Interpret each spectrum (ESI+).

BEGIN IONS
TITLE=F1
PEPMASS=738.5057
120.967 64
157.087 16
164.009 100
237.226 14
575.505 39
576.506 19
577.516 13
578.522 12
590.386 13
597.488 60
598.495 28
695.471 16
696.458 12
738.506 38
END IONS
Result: Ion formula probably C39H74NNaO8P+. Likely class: Glycerophospholipids. tR 9.5 min.
Fragment ions: m/z 738.506 precursor; m/z 696.458 C36H68NNaO8P+ (loss of C3H6); m/z 164.009 C2H8NNaO4P+; m/z 157.087 C8H13O3+

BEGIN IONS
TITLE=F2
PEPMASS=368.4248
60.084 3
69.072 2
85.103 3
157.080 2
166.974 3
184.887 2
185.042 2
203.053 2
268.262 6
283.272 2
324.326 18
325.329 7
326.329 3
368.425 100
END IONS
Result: Ion formula probably C25H54N+. tR 9.5 min.

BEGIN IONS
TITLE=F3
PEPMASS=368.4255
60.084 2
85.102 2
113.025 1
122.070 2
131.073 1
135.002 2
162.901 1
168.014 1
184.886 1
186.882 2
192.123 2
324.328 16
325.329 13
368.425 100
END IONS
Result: Low-mass fragments fit 85.102 C6H13+. No confident formula. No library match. tR 9.6 min.

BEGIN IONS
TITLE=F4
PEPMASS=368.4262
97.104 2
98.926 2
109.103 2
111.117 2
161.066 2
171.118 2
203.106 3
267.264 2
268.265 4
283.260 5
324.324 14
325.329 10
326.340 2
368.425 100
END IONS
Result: Low-mass fragments fit 111.117 C8H15+. No confident formula. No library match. tR 9.6 min.

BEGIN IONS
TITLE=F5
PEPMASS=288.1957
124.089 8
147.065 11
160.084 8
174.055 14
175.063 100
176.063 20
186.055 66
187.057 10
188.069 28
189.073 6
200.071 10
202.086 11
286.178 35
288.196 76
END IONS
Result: The ion is C18H26NO2+. This scan alone may not settle the call. tR 9.7 min.

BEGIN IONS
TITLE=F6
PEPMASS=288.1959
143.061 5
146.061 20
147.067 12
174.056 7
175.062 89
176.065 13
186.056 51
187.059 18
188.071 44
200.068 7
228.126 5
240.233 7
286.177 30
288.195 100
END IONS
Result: The ion is C18H26NO2+. Likely class: Quinolines and derivatives. This scan alone may not settle the call. tR 9.7 min.
Fragment ions: m/z 288.195 precursor; m/z 188.071 C11H10NO2+ (loss of C7H16); m/z 175.062 C10H9NO2+•; m/z 174.056 C10H8NO2+ (loss of C8H18); m/z 146.061 C9H8NO+ (loss of C9H18O)

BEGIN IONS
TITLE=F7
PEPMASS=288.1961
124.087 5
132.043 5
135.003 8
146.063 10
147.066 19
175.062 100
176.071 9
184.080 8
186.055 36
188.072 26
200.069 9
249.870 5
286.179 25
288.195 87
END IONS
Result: The ion is C18H26NO2+. Likely class: Quinolines and derivatives. This scan alone may not settle the call. tR 9.8 min.
Fragment ions: m/z 288.195 precursor; m/z 188.072 C11H10NO2+ (loss of C7H16); m/z 176.071 C10H10NO2+ (loss of C8H16); m/z 175.062 C10H9NO2+•

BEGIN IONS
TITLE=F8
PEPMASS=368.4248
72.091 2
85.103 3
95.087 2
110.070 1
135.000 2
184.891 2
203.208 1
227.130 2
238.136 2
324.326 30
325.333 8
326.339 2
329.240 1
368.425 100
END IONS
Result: Ion formula probably C25H54N+. tR 9.9 min.

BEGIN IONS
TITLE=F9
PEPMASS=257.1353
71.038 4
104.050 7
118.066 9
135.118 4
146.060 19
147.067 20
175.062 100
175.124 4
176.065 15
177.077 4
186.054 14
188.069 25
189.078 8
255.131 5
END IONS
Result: No confident formula. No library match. tR 10.0 min.

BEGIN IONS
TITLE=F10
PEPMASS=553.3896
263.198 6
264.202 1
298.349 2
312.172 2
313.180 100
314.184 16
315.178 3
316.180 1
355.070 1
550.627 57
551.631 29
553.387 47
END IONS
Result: Ion formula probably C30H58NaO5S+. tR 10.0 min.

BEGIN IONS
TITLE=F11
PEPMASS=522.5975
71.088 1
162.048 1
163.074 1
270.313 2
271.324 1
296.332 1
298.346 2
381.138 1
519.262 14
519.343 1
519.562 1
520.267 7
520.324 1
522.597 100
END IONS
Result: Ion formula probably C36H76N+. This spectrum alone may not be enough to confirm it. tR 10.4 min.

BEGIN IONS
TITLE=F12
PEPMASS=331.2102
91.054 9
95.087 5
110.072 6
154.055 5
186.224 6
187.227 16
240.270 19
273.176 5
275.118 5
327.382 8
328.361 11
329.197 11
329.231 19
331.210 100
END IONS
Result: Low-mass fragments fit 91.054 C7H7+. No confident formula. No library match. tR 10.6 min.

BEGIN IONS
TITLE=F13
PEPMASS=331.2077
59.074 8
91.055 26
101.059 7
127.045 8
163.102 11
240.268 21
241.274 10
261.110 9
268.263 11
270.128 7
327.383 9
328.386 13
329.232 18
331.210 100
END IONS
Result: Low-mass fragments fit 91.055 C7H7+. No confident formula. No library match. tR 10.6 min.

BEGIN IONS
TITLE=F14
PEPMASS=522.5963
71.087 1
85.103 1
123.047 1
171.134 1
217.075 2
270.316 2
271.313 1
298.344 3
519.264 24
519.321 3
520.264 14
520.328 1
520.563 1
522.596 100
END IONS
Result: Ion formula probably C36H76N+. tR 10.7 min.

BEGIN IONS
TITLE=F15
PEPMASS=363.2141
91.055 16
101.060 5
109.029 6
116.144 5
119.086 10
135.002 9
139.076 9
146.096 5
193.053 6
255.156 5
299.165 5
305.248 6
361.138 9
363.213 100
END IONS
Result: Low-mass fragments fit 119.086 C9H11+, 116.144 C7H18N+, 91.055 C7H7+. No confident formula. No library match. tR 10.7 min.

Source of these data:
Organism: Pseudomonas aeruginosa
Mass spectrometer: maXis
Study design: Example dataset for a feature-based molecular networking protocol for metabolite annotation, using LC-MS/MS data from Pseudomonas aeruginosa PA14.
Strain: PA14
Method: Bruker maXis LC-MS/MS
Study: MIMB Feature Based Molecular Networking for Metabolite Annotation Sample Data
